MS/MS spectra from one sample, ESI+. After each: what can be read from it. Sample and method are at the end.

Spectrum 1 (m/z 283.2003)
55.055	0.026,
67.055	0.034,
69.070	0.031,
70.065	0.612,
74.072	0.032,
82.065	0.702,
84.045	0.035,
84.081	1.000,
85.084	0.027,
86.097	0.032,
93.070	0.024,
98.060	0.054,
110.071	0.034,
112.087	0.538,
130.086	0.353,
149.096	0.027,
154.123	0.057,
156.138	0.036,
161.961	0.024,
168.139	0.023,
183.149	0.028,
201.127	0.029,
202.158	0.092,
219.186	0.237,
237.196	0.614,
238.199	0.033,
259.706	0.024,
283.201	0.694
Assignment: Losses from the precursor: CH2O2 to 237.196, CH2O2 + H2O to 219.186. Composition C15H27N2O3+; not identified further. Likely class: Carboxylic acids and derivatives. This scan alone may not settle the call. It comes off at 3.0 min.

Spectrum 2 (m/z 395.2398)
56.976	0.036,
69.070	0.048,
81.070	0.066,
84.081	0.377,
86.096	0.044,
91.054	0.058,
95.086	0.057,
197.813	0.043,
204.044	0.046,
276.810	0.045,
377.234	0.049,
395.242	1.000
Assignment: By mass alone: 91.054 C7H7+, 84.081 C5H10N+, 81.070 C6H9+. Possible markers: 91.054 (benzyl or tropylium), 84.081 (lysine or pipecolate immonium). No confident formula. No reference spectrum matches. It comes off at 4.0 min.

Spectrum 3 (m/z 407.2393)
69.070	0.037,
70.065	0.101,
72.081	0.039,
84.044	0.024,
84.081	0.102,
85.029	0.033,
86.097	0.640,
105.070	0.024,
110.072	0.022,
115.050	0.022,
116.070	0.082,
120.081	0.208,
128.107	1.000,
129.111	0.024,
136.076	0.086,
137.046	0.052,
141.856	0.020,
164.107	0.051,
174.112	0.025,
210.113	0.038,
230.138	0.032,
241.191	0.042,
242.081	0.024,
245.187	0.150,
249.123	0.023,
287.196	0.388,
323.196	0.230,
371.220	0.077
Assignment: Losses from the precursor: C6H10O5 to 245.187. By mass alone: 120.081 C8H10N+, 86.097 C5H12N+, 84.081 C5H10N+. Possible markers: 120.081 (phenylalanine immonium), 86.097 (leucine or isoleucine immonium). Candidate ion formulas, none certain: C18H35N2O8+ (score 0.16, explains 97%). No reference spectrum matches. It comes off at 3.1 min.

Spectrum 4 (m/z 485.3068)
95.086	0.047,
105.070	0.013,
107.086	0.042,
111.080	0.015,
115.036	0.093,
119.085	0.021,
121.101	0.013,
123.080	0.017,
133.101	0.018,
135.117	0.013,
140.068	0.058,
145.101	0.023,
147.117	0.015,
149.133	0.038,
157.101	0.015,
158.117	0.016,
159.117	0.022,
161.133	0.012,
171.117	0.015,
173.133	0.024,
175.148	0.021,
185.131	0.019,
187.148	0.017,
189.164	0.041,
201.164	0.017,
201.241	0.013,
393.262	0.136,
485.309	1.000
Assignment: By mass alone: 149.133 C11H17+, 107.086 C8H11+, 95.086 C7H11+. No confident formula. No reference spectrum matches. It comes off at 4.7 min.

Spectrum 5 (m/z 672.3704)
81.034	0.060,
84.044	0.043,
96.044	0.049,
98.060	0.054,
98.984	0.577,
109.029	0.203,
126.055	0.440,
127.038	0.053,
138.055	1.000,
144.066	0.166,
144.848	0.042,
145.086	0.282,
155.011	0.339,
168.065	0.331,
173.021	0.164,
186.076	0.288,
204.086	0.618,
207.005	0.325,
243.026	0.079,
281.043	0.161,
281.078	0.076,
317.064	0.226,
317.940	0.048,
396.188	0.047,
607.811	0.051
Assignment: By mass alone: 144.066 C6H10NO3+, 81.034 C5H5O+. Candidate ion formulas, none certain: C30H59NO13P+ (score 0.11, explains 98%). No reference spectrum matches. It comes off at 6.2 min.

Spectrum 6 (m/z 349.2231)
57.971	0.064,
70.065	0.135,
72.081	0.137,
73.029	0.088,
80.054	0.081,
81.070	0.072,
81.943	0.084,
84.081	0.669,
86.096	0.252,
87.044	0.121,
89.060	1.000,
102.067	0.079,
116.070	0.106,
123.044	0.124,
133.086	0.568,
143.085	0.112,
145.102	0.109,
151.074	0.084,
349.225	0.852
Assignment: By mass alone: 133.086 C6H13O3+, 89.060 C4H9O2+, 84.081 C5H10N+. Possible markers: 133.086 (polyethylene glycol unit), 89.060 (polyethylene glycol unit), 84.081 (lysine or pipecolate immonium). No confident formula. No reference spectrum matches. It comes off at 3.2 min.

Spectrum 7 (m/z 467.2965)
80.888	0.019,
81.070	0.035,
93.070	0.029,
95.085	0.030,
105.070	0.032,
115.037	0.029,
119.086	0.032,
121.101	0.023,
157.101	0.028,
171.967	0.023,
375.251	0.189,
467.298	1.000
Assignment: By mass alone: 119.086 C9H11+, 105.070 C8H9+, 81.070 C6H9+. Candidate ion formulas, none certain: C24H44NaO7+ (score 0.25, explains 86%). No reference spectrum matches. It comes off at 5.4 min.

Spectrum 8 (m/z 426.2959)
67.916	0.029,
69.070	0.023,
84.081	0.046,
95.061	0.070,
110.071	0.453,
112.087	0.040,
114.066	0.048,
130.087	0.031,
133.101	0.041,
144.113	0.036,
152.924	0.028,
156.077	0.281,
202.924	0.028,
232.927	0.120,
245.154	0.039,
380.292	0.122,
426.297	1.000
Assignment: Losses from the precursor: CH2O2 to 380.292. Main product ions: 380.292 C21H38N3O3+, 156.077 C6H10N3O2+, 110.071 C5H8N3+, 95.061 C5H7N2+. Likely formula C22H39N3O5 ([M+H]+, ion C22H40N3O5+). It comes off at 3.8 min.
Structure candidates for C22H39N3O5 [M+H]+, most likely first: O=C(CCCCCCCCC(O)CCCCCCO)NC(Cc1cnc[nH]1)C(=O)O (in silico) 0.11; O=C(CC(O)CCCCCCCCCCCCCO)NC(Cc1c[nH]cn1)C(=O)O (in silico) 0.06; something else 0.83

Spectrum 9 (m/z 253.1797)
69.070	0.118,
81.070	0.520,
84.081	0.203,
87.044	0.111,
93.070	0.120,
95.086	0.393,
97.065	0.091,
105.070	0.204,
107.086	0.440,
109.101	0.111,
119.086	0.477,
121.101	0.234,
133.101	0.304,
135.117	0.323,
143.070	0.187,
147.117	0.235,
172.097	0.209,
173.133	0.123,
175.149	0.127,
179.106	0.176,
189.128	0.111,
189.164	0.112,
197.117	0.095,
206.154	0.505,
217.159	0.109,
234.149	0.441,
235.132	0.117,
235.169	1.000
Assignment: Losses from the precursor: H2O to 235.169, 2 H2O to 217.159, CH2O2 + H2O to 189.164. By mass alone: 119.086 C9H11+, 107.086 C8H11+, 81.070 C6H9+. No confident formula. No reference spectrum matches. It comes off at 3.1 min.

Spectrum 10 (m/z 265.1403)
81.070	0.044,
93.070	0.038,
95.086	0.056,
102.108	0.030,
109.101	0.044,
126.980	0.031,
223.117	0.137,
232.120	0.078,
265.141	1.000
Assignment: Composition C13H22NaO4+; not identified further. Another ion of the same compound would help confirm this. It comes off at 5.0 min.

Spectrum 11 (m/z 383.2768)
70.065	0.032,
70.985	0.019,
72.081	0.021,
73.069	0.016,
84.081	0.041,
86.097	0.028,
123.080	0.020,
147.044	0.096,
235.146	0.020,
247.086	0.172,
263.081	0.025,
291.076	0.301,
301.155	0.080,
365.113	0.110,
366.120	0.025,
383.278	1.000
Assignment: By mass alone: 86.097 C5H12N+, 84.081 C5H10N+, 70.065 C4H8N+. No confident formula. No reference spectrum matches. It comes off at 3.7 min.

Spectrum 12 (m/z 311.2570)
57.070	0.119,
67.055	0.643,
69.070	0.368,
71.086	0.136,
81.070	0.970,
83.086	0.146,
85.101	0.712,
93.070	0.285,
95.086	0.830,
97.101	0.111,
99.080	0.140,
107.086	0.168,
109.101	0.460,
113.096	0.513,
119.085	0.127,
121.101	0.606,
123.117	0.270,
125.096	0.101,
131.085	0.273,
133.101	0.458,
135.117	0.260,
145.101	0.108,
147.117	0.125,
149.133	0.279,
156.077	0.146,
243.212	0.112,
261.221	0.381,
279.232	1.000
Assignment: Losses from the precursor: CH4O to 279.232. Fragments: 279.232 C18H31O2+, 95.086 C7H11+, 81.070 C6H9+. Likely the lipid FA 18:2;O methyl ester (C19H34O3, [M+H]+). It comes off at 5.4 min.

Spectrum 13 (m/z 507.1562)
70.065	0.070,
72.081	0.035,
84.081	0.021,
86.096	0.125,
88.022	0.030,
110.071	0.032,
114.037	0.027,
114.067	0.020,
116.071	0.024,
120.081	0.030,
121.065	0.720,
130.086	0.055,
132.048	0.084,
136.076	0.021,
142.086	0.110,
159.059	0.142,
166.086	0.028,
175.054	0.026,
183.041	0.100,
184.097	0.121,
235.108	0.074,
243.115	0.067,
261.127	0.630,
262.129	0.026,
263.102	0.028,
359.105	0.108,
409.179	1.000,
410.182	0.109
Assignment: Losses from the precursor: H3PO4 to 409.179. Fragment formulas: 409.179 C20H29N2O5S+, 159.059 C6H11N2OS+, 121.065 C8H9O+, 86.096 C5H12N+. Likely formula C20H31N2O9PS ([M+H]+, ion C20H32N2O9PS+). Likely class: Carboxylic acids and derivatives. It comes off at 3.2 min.
Structure candidates for C20H31N2O9PS [M+H]+, most likely first: CC(C(=O)SCCNC(=O)CCNC(=O)C(O)C(C)(C)COP(=O)(O)O)c1ccc(O)cc1 (in silico) 0.08; CC(C)(COP(=O)(O)O)C(O)C(=O)NCCC(=O)NCCSC(=O)CCc1ccc(O)cc1 (in silico) 0.03; something else 0.89

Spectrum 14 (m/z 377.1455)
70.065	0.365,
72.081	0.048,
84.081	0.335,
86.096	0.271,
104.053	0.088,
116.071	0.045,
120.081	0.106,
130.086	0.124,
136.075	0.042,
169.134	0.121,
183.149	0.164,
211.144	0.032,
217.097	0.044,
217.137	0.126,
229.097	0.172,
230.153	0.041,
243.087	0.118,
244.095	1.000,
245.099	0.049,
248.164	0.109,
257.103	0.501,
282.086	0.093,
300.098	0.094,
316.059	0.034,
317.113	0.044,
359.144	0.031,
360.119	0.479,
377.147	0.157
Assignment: Losses from the precursor: NH3 to 360.119. [M+H]+ of C17H20N4O6; best candidate, uncertain: Riboflavin, Cc1cc2nc3c(=O)[nH]c(=O)nc-3n(CC(O)C(O)C(O)CO)c2cc1C. This scan alone may not settle the call. It comes off at 3.0 min.
Structure candidates for C17H20N4O6 [M+H]+, most likely first: Riboflavin, Cc1cc2nc3c(=O)[nH]c(=O)nc-3n(CC(O)C(O)C(O)CO)c2cc1C 0.62; something else 0.38

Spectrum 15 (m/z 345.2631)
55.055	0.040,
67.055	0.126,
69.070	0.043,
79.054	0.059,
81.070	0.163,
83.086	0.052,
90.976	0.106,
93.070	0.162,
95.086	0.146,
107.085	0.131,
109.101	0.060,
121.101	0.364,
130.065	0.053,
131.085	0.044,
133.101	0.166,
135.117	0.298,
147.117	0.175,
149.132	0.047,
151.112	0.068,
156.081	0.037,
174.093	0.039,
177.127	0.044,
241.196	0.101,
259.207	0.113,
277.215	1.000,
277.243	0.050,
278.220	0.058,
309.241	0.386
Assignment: Losses from the precursor: 2 H2O to 309.241. Fragments: 309.241 C19H33O3+, 277.215 C18H29O2+, 121.101 C9H13+. Tentatively the lipid FA 18:1;O3 methyl ester (C19H36O5, [M+H]+). It comes off at 5.8 min.

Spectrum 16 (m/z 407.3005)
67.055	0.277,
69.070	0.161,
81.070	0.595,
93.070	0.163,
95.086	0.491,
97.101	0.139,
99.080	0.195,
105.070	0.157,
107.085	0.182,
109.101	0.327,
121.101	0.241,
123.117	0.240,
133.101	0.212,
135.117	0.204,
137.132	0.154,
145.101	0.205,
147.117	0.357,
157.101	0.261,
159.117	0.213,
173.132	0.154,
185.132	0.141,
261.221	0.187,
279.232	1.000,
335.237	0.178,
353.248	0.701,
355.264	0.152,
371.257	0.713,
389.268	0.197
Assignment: Fragment formulas: 279.232 C18H31O2+, 147.117 C11H15+, 95.086 C7H11+, 81.070 C6H9+. Ion formula probably C21H43O7+. It comes off at 4.5 min.

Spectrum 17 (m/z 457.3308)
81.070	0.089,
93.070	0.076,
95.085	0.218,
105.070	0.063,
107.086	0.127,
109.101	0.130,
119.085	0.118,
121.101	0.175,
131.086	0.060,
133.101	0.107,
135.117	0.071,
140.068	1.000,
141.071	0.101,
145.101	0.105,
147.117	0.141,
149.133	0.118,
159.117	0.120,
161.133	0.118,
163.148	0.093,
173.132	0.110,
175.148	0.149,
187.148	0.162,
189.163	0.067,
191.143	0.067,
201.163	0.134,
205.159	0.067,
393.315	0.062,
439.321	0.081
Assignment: Peaks explained: 187.148 C14H19+, 175.148 C13H19+, 121.101 C9H13+, 95.085 C7H11+. Likely formula C29H44O4 ([M+H]+, ion C29H45O4+). It comes off at 5.2 min.

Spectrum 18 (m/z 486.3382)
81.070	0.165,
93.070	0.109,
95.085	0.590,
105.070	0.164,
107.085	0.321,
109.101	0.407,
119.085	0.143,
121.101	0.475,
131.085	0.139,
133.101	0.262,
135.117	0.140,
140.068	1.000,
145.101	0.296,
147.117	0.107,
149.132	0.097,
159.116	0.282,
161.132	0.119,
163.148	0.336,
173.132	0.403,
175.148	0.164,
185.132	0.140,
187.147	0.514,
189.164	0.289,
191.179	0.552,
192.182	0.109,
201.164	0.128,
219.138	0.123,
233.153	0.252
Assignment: By mass alone: 121.101 C9H13+, 109.101 C8H13+, 95.085 C7H11+. Candidate ion formulas, none certain: C24H49NNaO7+ (score 0.09, explains 100%). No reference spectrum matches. It comes off at 5.1 min.

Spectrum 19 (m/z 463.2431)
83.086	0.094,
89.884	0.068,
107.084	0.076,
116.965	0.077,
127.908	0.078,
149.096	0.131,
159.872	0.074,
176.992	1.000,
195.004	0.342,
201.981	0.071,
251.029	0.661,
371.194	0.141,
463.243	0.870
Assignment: Fragments: 371.194 C17H33NaO5P+, 251.029 C6H13NaO7P+, 195.004 C3H9NaO6P+, 176.992 C3H7NaO5P+, 149.096 C10H13O+, 83.086 C6H11+. Tentatively the lipid LPG O-14:1 (C20H41O8P, [M+Na]+). It comes off at 5.9 min.

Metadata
Source: Mus musculus
Acquired on: Q Exactive
Preparation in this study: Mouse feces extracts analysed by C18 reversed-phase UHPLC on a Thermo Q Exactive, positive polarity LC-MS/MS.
Material: feces
Medium: normal chow diet
Genotype: wild type
Dataset: SEED - Fpr1
Keywords: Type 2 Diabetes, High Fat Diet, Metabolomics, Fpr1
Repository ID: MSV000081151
